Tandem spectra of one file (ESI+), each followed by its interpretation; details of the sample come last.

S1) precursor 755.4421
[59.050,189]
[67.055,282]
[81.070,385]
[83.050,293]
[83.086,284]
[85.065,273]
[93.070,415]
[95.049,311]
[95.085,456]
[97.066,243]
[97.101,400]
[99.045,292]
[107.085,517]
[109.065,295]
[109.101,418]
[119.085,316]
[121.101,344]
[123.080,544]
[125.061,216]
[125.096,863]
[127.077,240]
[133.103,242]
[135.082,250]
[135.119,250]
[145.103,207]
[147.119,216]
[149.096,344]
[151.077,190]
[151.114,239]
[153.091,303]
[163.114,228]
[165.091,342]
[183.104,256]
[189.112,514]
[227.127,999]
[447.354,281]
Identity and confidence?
Formula candidates: C36H67O16+ (score 0.17, explains 100%). Fragments with one fitting formula: 127.077 C7H11O2+, 125.061 C7H9O2+, 97.101 C7H13+, 83.086 C6H11+, 67.055 C5H7+, 59.050 C3H7O+. RT = 303 s

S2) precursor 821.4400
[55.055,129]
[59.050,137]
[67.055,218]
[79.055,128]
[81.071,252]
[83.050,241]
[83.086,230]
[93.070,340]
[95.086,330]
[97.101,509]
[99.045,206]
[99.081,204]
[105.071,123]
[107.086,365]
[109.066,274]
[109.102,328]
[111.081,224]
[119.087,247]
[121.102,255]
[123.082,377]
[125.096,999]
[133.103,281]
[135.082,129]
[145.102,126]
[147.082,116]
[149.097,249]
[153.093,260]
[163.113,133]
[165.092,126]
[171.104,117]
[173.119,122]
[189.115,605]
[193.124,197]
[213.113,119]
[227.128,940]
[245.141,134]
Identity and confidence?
Fragments with one fitting formula: 121.102 C9H13+, 109.102 C8H13+, 107.086 C8H11+, 97.101 C7H13+, 95.086 C7H11+, 93.070 C7H9+, 83.086 C6H11+, 81.071 C6H9+, 79.055 C6H7+, 67.055 C5H7+, 59.050 C3H7O+, 55.055 C4H7+. RT = 300 s

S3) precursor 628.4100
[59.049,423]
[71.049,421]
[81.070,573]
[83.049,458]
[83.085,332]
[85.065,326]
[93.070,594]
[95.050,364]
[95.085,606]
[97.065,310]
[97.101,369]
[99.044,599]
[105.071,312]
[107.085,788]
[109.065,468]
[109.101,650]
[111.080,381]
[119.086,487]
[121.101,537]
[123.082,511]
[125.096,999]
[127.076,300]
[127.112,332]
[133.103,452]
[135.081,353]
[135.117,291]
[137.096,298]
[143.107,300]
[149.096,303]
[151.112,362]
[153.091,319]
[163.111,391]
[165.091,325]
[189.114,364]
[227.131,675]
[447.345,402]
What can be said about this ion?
Fragments with one fitting formula: 121.101 C9H13+, 119.086 C9H11+, 97.101 C7H13+, 83.085 C6H11+, 59.049 C3H7O+. RT = 308 s

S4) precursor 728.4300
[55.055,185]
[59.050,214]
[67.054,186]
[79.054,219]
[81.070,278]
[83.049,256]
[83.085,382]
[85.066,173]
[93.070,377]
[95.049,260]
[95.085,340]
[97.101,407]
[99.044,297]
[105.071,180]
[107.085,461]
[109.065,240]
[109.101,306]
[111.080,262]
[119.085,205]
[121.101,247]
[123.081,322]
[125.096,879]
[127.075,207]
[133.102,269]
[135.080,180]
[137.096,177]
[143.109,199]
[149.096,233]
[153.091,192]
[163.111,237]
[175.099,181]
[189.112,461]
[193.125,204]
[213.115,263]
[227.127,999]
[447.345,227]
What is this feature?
Formula candidates: C34H67NO13P+ (score 0.13, explains 100%). Fragments with one fitting formula: 133.102 C10H13+, 121.101 C9H13+, 97.101 C7H13+, 83.085 C6H11+, 79.054 C6H7+, 67.054 C5H7+, 59.050 C3H7O+, 55.055 C4H7+. RT = 301 s

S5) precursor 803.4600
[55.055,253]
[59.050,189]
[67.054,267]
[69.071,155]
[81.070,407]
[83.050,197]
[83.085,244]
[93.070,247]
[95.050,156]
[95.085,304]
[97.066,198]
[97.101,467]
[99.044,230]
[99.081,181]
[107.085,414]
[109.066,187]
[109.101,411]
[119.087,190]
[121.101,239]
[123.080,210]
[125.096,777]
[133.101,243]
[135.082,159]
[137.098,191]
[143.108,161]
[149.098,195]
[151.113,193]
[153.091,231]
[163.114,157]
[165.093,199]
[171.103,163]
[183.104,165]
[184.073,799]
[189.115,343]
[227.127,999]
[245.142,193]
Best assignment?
Fragments with one fitting formula: 151.113 C10H15O+, 143.108 C8H15O2+, 137.098 C9H13O+, 97.101 C7H13+, 83.085 C6H11+, 69.071 C5H9+, 67.054 C5H7+, 59.050 C3H7O+, 55.055 C4H7+. RT = 312 s

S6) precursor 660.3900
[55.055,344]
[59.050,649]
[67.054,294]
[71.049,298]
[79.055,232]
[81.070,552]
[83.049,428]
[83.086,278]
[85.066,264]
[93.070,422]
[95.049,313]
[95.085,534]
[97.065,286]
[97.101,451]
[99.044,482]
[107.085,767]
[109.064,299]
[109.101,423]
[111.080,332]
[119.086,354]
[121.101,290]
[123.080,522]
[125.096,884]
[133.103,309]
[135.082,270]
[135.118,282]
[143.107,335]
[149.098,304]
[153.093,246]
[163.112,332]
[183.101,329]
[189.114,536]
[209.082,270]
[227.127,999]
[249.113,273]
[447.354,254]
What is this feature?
Fragments with one fitting formula: 135.118 C10H15+, 97.101 C7H13+, 83.086 C6H11+, 79.055 C6H7+, 67.054 C5H7+, 59.050 C3H7O+, 55.055 C4H7+. RT = 297 s

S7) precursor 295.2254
[55.055,138] C4H7+
[57.070,153] C4H9+
[67.054,356] C5H7+
[69.070,348] C5H9+
[71.086,227] C5H11+
[79.054,208] C6H7+
[81.034,177] C5H5O+
[81.070,490] C6H9+
[83.049,116] C5H7O+
[83.085,198] C6H11+
[91.055,135] C7H7+
[93.070,450] C7H9+
[95.049,260] C6H7O+
[95.085,443] C7H11+
[97.065,112] C6H9O+ (C12H22O2 lost)
[97.101,183] C7H13+ (C11H18O3 lost)
[99.080,121] C6H11O+ (C12H20O2 lost)
[105.070,241] C8H9+ (C10H22O3 lost)
[107.085,410] C8H11+ (C10H20O3 lost)
[109.065,152] C7H9O+ (C11H22O2 lost)
[109.101,273] C8H13+ (C10H18O3 lost)
[111.082,121] C7H11O+ (C11H20O2 lost)
[119.086,166] C9H11+ (C9H20O3 lost)
[121.101,234] C9H13+ (C9H18O3 lost)
[123.117,130] C9H15+ (C9H16O3 lost)
[125.096,219]
[133.101,269] C10H13+ (C8H18O3 lost)
[135.117,212] C10H15+ (C8H16O3 lost)
[147.117,213] C11H15+ (C7H16O3 lost)
[149.132,210] C11H17+ (C7H14O3 lost)
[151.112,501] C10H15O+ (C8H16O2 lost)
[161.132,229] C12H17+ (C6H14O3 lost)
[179.143,120] C12H19O+ (C6H12O2 lost)
[277.215,999] C18H29O2+ (H2O lost)
[278.219,225]
[279.236,128]
Which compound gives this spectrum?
Ion C18H31O3+, likely [M+H]+ of C18H30O3; structure open. Likely class: Fatty Acyls. RT = 316 s

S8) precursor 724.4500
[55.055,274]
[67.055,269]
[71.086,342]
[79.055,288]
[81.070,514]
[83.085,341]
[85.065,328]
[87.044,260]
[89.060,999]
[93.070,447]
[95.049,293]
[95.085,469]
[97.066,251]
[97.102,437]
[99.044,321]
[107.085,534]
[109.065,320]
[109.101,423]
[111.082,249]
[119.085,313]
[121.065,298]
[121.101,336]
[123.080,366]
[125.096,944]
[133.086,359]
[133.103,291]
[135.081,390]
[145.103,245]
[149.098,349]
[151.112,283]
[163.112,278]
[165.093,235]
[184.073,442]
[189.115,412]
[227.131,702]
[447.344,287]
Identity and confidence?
Fragments with one fitting formula: 111.082 C7H11O+, 97.102 C7H13+, 89.060 C4H9O2+, 87.044 C4H7O2+, 83.085 C6H11+, 79.055 C6H7+, 71.086 C5H11+, 67.055 C5H7+, 55.055 C4H7+. Commonly read as 89.060 (polyethylene glycol unit), though other structures fit. RT = 312 s

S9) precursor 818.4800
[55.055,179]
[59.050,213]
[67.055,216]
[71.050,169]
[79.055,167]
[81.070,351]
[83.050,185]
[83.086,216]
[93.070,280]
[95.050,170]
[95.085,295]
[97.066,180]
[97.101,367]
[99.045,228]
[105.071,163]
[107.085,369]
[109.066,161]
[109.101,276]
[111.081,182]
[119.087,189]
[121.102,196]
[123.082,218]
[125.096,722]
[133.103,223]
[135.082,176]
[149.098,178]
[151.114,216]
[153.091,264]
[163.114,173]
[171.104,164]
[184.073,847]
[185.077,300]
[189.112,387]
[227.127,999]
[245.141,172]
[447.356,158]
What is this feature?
Fragments with one fitting formula: 121.102 C9H13+, 97.101 C7H13+, 83.086 C6H11+, 79.055 C6H7+, 67.055 C5H7+, 59.050 C3H7O+, 55.055 C4H7+. RT = 306 s

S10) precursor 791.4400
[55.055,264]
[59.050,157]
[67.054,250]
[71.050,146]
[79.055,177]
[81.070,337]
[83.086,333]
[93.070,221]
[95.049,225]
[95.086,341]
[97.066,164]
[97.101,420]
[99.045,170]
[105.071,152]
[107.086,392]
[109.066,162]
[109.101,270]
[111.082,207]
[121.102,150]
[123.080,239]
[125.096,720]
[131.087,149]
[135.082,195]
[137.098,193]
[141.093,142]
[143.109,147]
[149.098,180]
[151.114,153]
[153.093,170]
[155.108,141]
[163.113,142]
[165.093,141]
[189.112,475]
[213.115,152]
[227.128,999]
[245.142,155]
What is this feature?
Fragments with one fitting formula: 155.108 C9H15O2+, 141.093 C8H13O2+, 137.098 C9H13O+, 121.102 C9H13+, 97.101 C7H13+, 83.086 C6H11+, 79.055 C6H7+, 67.054 C5H7+, 59.050 C3H7O+, 55.055 C4H7+. RT = 302 s

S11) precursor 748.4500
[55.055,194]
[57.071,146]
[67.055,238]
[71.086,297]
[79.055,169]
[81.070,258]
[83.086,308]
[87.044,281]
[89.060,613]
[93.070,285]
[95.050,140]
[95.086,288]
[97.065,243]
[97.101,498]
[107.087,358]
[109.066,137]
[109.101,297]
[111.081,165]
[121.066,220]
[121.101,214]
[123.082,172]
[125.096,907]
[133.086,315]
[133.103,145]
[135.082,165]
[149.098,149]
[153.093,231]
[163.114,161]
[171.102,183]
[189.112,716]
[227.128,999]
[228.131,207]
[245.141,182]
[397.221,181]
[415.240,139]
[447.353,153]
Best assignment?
Fragments with one fitting formula: 121.101 C9H13+, 107.087 C8H11+, 97.101 C7H13+, 89.060 C4H9O2+, 87.044 C4H7O2+, 83.086 C6H11+, 79.055 C6H7+, 71.086 C5H11+, 67.055 C5H7+, 57.071 C4H9+, 55.055 C4H7+. Commonly read as 89.060 (polyethylene glycol unit), though other structures fit. RT = 313 s

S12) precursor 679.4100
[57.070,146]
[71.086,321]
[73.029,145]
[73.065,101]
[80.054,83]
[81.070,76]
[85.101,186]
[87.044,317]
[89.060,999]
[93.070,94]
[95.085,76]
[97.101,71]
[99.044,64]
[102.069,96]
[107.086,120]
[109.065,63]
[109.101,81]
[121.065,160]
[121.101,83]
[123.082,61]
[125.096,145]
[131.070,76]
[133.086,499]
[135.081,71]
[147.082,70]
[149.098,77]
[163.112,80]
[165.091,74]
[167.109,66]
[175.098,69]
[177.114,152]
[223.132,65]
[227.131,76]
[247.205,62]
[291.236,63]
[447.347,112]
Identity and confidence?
Fragments with one fitting formula: 97.101 C7H13+, 89.060 C4H9O2+, 87.044 C4H7O2+, 85.101 C6H13+, 73.029 C3H5O2+, 71.086 C5H11+, 57.070 C4H9+. Commonly read as 89.060 (polyethylene glycol unit), though other structures fit. RT = 310 s

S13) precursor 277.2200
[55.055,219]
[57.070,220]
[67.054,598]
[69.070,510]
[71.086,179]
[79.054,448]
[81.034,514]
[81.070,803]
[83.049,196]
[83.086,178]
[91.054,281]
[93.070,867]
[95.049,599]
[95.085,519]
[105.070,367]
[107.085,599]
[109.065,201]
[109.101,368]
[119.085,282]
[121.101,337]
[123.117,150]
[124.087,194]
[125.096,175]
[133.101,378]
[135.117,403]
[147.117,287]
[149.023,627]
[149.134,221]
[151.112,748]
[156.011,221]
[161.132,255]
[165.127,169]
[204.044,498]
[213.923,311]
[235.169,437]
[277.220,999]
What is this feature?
Formula candidates: C12H29N4O3+ (score 0.11, explains 86%). Fragments with one fitting formula: 71.086 C5H11+, 69.070 C5H9+, 67.054 C5H7+, 57.070 C4H9+, 55.055 C4H7+. RT = 313 s

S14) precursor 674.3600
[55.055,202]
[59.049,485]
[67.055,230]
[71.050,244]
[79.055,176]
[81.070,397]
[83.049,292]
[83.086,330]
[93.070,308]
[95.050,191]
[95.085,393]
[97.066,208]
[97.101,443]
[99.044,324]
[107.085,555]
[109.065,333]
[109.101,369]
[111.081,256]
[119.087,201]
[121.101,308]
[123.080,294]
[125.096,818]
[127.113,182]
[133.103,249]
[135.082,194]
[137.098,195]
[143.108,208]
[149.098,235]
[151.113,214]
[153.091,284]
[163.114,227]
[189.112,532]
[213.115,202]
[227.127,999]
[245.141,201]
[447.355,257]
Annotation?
Fragments with one fitting formula: 143.108 C8H15O2+, 127.113 C8H15O+, 97.101 C7H13+, 83.086 C6H11+, 79.055 C6H7+, 67.055 C5H7+, 59.049 C3H7O+, 55.055 C4H7+. RT = 296 s

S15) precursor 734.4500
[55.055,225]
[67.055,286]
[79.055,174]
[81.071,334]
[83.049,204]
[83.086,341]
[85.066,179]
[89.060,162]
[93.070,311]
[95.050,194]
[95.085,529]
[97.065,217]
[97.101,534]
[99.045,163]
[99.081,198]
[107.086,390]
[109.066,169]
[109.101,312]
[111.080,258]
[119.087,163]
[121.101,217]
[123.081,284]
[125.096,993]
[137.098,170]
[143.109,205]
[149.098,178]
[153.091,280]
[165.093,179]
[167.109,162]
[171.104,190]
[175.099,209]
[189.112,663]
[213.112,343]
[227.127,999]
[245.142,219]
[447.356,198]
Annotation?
Fragments with one fitting formula: 109.066 C7H9O+, 97.101 C7H13+, 89.060 C4H9O2+, 83.086 C6H11+, 81.071 C6H9+, 79.055 C6H7+, 67.055 C5H7+, 55.055 C4H7+. Commonly read as 89.060 (polyethylene glycol unit), though other structures fit. RT = 309 s

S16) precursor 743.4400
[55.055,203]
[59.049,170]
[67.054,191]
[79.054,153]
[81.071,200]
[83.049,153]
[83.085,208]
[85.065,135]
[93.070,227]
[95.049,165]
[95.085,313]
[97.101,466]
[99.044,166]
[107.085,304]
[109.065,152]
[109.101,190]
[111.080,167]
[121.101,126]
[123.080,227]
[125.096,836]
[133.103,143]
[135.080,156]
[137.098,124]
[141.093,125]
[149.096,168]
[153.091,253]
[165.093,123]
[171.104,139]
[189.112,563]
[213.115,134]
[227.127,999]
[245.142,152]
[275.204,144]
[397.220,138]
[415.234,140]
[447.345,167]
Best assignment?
Fragments with one fitting formula: 97.101 C7H13+, 83.085 C6H11+, 81.071 C6H9+, 67.054 C5H7+, 59.049 C3H7O+, 55.055 C4H7+. RT = 307 s

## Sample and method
Organism: Homo sapiens
Mass spectrometer: Q Exactive
Preparation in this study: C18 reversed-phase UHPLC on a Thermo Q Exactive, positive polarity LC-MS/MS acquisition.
This injection: method: C18 RP-UHPLC, positive mode, Q Exactive; material: feces
Study: ONR HumanStudy
